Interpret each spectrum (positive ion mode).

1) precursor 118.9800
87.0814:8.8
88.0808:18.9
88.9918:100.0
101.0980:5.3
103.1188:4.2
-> Likely inorganic or metal-containing ion. A better scan would help confirm this. Confidence 0.78. Observed at 8.5 min.

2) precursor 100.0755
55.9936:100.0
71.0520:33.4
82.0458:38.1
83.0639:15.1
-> Ion formula probably C5H10NO+. Some main peaks are unassigned, so the spectrum may be mixed. Observed at 8.5 min.

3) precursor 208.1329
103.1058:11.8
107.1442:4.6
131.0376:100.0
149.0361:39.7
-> Ion formula probably C12H18NO2+. A better scan would help confirm this. Some main peaks are unassigned, so the spectrum may be mixed. Observed at 8.5 min.

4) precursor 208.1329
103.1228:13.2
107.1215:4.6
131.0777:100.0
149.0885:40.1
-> Ion formula probably C12H18NO2+. Some main peaks are unassigned, so the spectrum may be mixed. Observed at 8.5 min.

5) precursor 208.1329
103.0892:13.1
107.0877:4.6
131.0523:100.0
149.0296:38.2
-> Ion formula probably C12H18NO2+. A better scan would help confirm this. Some main peaks are unassigned, so the spectrum may be mixed. Observed at 8.6 min.

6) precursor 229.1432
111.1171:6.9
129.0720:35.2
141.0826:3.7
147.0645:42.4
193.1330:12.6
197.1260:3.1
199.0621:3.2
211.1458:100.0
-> Ion formula C12H21O4+; adduct and structure open. A better scan would help confirm this. Some main peaks are unassigned, so the spectrum may be mixed. Observed at 8.5 min.

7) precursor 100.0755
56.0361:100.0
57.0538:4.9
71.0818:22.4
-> Ion formula probably C5H10NO+. Some main peaks are unassigned, so the spectrum may be mixed. Observed at 8.5 min.

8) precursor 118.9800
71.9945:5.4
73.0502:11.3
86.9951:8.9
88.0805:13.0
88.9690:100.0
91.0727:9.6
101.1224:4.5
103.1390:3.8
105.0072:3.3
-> Likely inorganic or metal-containing ion. A better scan would help confirm this. Confidence 0.78. Observed at 8.5 min.

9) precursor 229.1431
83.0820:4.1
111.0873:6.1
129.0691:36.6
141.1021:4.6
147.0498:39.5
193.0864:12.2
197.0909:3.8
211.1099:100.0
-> Ion formula probably C12H21O4+. A better scan would help confirm this. Some main peaks are unassigned, so the spectrum may be mixed. Observed at 8.5 min.

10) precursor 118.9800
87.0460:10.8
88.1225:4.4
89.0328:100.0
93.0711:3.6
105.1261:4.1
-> Likely inorganic or metal-containing ion. A better scan would help confirm this. Confidence 0.78. Observed at 8.6 min.

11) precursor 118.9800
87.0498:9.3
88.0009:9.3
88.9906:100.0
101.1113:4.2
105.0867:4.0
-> Likely inorganic or metal-containing ion. A better scan would help confirm this. Confidence 0.78. Observed at 8.5 min.

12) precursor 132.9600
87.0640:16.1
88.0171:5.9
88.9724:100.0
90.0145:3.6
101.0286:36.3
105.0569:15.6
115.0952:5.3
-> Likely inorganic or metal-containing ion. A better scan would help confirm this. Confidence 0.78. Observed at 8.6 min.

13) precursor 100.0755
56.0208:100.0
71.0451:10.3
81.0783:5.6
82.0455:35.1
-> Ion formula probably C5H10NO+. Some main peaks are unassigned, so the spectrum may be mixed. Observed at 8.6 min.

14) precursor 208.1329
103.1180:13.0
107.0839:5.0 = C8H11+ loss of C4H7NO2
131.0853:100.0 = C10H11+ loss of C2H7NO2
149.0756:41.3
190.1072:4.1
-> Ion formula probably C12H18NO2+. A better scan would help confirm this. Confidence 0.87. Observed at 8.6 min.

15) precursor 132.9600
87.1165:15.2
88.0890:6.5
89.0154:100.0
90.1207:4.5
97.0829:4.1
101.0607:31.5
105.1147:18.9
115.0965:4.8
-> Likely inorganic or metal-containing ion. A better scan would help confirm this. Confidence 0.78. Observed at 8.5 min.

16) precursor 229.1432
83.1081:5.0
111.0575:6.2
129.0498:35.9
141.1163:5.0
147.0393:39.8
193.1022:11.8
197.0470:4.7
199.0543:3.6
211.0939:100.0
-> Ion formula probably C12H21O4+. A better scan would help confirm this. Some main peaks are unassigned, so the spectrum may be mixed. Observed at 8.6 min.

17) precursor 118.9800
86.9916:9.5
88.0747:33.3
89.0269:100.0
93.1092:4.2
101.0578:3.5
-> Likely inorganic or metal-containing ion. A better scan would help confirm this. Confidence 0.78. Observed at 8.5 min.

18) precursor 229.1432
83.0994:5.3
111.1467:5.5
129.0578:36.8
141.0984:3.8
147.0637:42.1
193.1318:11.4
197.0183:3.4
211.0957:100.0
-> Ion formula probably C12H21O4+. A better scan would help confirm this. Some main peaks are unassigned, so the spectrum may be mixed. Observed at 8.5 min.

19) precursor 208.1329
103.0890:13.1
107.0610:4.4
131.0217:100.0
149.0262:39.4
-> Likely siloxane background ion. A better scan would help confirm this. Confidence 0.93. Observed at 8.5 min.

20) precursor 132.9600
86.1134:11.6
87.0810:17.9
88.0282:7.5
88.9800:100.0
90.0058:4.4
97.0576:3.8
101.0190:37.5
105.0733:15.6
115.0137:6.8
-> Likely inorganic or metal-containing ion. A better scan would help confirm this. Confidence 0.78. Observed at 8.5 min.

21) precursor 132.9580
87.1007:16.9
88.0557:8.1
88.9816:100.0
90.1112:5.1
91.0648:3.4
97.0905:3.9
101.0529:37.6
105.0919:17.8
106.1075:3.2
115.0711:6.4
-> Likely inorganic or metal-containing ion. A better scan would help confirm this. Confidence 0.57. Observed at 8.5 min.

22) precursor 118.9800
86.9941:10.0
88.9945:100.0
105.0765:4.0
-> Likely inorganic or metal-containing ion. A better scan would help confirm this. Confidence 0.78. Observed at 8.6 min.

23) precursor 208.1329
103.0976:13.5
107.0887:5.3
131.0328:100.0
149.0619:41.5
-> Ion formula probably C12H18NO2+. A better scan would help confirm this. Some main peaks are unassigned, so the spectrum may be mixed. Observed at 8.5 min.

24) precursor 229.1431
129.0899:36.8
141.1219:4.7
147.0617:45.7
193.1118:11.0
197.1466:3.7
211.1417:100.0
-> Ion formula probably C12H21O4+. A better scan would help confirm this. Some main peaks are unassigned, so the spectrum may be mixed. Observed at 8.5 min.

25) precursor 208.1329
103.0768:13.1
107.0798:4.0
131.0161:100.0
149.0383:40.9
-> Likely siloxane background ion. A better scan would help confirm this. Confidence 0.93. Observed at 8.5 min.

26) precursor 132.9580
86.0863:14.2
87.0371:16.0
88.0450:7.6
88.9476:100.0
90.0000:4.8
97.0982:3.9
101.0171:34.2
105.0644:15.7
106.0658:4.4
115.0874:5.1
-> Likely inorganic or metal-containing ion. A better scan would help confirm this. Confidence 0.55. Observed at 8.5 min.

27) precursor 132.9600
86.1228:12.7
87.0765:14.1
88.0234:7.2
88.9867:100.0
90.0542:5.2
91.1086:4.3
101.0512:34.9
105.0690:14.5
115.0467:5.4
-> Likely inorganic or metal-containing ion. A better scan would help confirm this. Confidence 0.78. Observed at 8.5 min.

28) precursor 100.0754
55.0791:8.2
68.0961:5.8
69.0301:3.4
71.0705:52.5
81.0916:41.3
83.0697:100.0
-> Ion formula probably C5H10NO+. Some main peaks are unassigned, so the spectrum may be mixed. Observed at 8.6 min.

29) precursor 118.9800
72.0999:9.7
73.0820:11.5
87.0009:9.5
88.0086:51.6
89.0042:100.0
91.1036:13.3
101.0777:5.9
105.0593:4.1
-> Likely inorganic or metal-containing ion. A better scan would help confirm this. Confidence 0.78. Observed at 8.5 min.

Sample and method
Sample origin: Homo sapiens
MS platform: LTQ Orbitrap Velos (Thermo Scientific)
Material: maternal plasma
Dataset: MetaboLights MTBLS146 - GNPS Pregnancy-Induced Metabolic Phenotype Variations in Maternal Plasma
